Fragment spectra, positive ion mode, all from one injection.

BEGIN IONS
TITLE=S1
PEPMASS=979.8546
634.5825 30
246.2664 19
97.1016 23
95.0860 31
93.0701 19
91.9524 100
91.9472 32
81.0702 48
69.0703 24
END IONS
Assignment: Best ion formula, uncertain: C63H112NO6+. The selected precursor is its M+1 isotope peak. Confidence 0.70. Eluted at 21.2 min. Collision energy 27.5.

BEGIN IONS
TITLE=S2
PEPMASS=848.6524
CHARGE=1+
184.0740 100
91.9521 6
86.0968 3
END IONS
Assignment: Likely the lipid PC O-42:6 (C50H90NO7P, [M+H]+). A better scan would help confirm this. Confidence 0.82. Eluted at 14.5 min. Collision energy 27.5.
Assigned peaks: m/z 184.0740 C5H15NO4P+

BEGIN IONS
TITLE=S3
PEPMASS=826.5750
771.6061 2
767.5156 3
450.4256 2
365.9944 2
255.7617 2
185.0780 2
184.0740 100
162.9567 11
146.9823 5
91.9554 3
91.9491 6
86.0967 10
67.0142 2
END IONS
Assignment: Likely the lipid PC 36:1 (C44H86NO8P, [M+K]+). This ion alone may not settle the call. Confidence 0.78. The spectrum may be mixed. Eluted at 12.7 min. Collision energy 27.5.
Assigned peaks: m/z 162.9567 C2H5KO4P+ | m/z 86.0967 C5H12N+

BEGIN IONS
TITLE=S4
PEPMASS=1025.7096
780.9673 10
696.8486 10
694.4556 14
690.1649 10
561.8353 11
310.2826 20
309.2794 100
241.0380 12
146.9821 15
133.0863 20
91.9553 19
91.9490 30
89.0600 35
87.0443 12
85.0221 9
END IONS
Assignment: Small ions: 89.0600 C4H9O2+, 87.0443 C4H7O2+. No formula scored well. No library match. Eluted at 7.6 min. Collision energy 27.5.

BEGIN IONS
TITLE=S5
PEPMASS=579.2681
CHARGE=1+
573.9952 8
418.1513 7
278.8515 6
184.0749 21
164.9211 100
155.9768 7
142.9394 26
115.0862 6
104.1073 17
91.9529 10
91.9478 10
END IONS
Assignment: Small ions: 115.0862 C5H11N2O+, 104.1073 C5H14NO+. No formula scored well. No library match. Eluted at 5.1 min. Collision energy 27.5.

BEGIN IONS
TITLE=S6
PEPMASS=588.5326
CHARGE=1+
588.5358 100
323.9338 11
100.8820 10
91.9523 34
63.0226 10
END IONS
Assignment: Likely inorganic or metal-containing ion. Confidence 0.65. Eluted at 12.8 min. Collision energy 27.5.

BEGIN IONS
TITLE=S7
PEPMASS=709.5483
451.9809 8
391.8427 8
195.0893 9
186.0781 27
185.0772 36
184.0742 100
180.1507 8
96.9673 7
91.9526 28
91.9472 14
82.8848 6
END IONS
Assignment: Candidate ion formulas, none certain: C37H78N2O8P+ (score 0.10, explains 58%). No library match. Eluted at 8.8 min. Collision energy 27.5.

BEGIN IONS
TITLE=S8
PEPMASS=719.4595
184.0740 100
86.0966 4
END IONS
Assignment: Likely the lipid PS 30:3 (C36H64NO10P, [M+NH4]+). Confidence 0.79. The spectrum may be mixed. Eluted at 7.8 min. Collision energy 27.5.
Assigned peaks: m/z 184.0740 C5H15NO4P+

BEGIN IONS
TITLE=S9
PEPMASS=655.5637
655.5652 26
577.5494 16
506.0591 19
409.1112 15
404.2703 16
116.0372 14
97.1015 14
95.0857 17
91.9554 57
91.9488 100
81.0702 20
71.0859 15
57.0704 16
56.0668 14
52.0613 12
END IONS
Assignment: Small ions: 97.1015 C7H13+, 95.0857 C7H11+, 81.0702 C6H9+, 71.0859 C5H11+, 57.0704 C4H9+. No formula scored well. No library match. Eluted at 11.1 min. Collision energy 27.5.

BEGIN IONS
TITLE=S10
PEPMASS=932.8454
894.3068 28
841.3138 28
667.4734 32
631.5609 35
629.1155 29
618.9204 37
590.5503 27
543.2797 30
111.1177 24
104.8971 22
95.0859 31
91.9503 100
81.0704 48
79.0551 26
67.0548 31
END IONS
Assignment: Small ions: 111.1177 C8H15+, 95.0859 C7H11+, 81.0704 C6H9+, 79.0551 C6H7+, 67.0548 C5H7+. No formula scored well. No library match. Eluted at 21.2 min. Collision energy 27.5.

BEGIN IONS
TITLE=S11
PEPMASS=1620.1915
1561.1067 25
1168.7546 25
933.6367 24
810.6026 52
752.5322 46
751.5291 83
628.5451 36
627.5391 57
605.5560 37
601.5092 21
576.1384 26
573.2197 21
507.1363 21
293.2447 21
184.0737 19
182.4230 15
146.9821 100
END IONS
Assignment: Composition C92H169N2O16P2+; not identified further. This ion alone may not settle the call. Much of the strong signal is not assigned to this ion. Eluted at 12.8 min. Collision energy 27.5.

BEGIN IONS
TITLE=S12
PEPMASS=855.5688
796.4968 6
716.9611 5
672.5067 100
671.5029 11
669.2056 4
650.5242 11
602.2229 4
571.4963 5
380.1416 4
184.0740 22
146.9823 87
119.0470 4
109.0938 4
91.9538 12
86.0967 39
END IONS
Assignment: Likely the lipid PC 40:7 (C48H82NO8P, [M+Na]+). The selected precursor is its M+1 isotope peak. Confidence 0.79. Eluted at 8.3 min. Collision energy 27.5.

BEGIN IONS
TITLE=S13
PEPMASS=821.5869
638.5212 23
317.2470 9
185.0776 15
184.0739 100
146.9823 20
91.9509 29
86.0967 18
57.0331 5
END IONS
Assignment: Small ions: 86.0967 C5H12N+, 57.0331 C3H5O+. No formula scored well. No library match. Eluted at 11.5 min. Collision energy 27.5.

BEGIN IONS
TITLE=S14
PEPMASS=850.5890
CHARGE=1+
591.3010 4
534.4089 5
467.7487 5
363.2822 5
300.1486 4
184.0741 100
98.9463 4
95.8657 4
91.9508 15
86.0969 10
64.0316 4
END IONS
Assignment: Ion C48H85NO9P+, likely [M+H]+ of C48H84NO9P; structure open. A better scan would help confirm this. Confidence 0.78. Eluted at 8.3 min. Collision energy 27.5.
Assigned peaks: m/z 534.4089 C32H57NO3P+ | m/z 184.0741 C5H15NO4P+ | m/z 86.0969 C5H12N+

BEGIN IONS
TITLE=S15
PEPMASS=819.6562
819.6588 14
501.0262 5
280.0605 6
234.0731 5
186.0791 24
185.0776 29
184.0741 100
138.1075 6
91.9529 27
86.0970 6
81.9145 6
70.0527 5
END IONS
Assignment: Ion C45H92N2O8P+, likely [M+NH4]+ of C45H88NO8P; structure open. Confidence 0.71. Eluted at 14.9 min. Collision energy 27.5.
Assigned peaks: m/z 819.6588 C45H92N2O8P+ (precursor) | m/z 234.0731 C5H17NO7P+ | m/z 184.0741 C5H15NO4P+ | m/z 86.0970 C5H12N+

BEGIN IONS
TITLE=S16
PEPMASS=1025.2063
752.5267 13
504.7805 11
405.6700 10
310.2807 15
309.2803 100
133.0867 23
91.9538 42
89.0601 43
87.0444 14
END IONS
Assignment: Small ions: 89.0601 C4H9O2+, 87.0444 C4H7O2+. No formula scored well. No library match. The spectrum may be mixed. Eluted at 7.6 min. Collision energy 27.5.

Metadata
Mass spectrometer: Thermo Q Exactive Orbitrap
Study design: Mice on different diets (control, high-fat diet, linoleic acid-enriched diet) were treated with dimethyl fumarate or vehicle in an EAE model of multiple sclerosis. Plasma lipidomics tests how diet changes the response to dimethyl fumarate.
Run type: pooled QC
Run details: material: Blood (plasma); chromatography: Reversed phase; Thermo Acclaim C30 (150 x 2.1mm,3um)
Study: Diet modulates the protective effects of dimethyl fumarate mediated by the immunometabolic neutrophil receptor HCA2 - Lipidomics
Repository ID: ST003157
